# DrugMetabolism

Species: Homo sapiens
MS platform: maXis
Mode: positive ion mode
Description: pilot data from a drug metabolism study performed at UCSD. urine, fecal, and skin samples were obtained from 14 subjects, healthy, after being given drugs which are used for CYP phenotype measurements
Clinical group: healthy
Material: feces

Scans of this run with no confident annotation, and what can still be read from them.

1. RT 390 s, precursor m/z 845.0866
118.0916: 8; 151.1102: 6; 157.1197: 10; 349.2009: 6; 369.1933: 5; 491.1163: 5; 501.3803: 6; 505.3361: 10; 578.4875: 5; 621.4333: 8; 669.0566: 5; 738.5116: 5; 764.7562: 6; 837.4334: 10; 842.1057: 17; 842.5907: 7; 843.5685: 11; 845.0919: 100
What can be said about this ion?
Neutral losses: C6H8O6 to 669.0566. No formula scored well. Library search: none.

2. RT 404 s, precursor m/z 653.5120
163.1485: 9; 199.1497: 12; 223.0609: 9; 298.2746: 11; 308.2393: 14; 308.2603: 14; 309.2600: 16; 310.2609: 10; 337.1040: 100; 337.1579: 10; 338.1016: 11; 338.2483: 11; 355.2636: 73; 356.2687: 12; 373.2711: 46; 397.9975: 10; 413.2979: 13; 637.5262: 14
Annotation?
Tentative composition C42H69O5+. The call may need more than this one scan.

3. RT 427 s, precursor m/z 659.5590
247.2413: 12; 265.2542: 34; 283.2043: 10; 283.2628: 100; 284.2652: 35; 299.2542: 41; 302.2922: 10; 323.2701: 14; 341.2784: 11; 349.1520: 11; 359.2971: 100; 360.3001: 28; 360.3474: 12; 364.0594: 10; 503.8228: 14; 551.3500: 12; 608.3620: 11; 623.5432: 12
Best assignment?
Tentative composition C42H75O5+.

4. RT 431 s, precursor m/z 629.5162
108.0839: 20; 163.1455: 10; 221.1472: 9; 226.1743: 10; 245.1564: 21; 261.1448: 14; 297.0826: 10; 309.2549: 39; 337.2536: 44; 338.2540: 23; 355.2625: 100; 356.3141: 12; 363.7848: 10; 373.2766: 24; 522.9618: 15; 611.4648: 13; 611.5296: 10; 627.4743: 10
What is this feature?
Tentative composition C40H69O5+.
Fragment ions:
  m/z 261.1448 C16H21O3+
  m/z 309.2549 C23H33+
  m/z 337.2536 C24H33O+
  m/z 355.2625 C24H35O2+
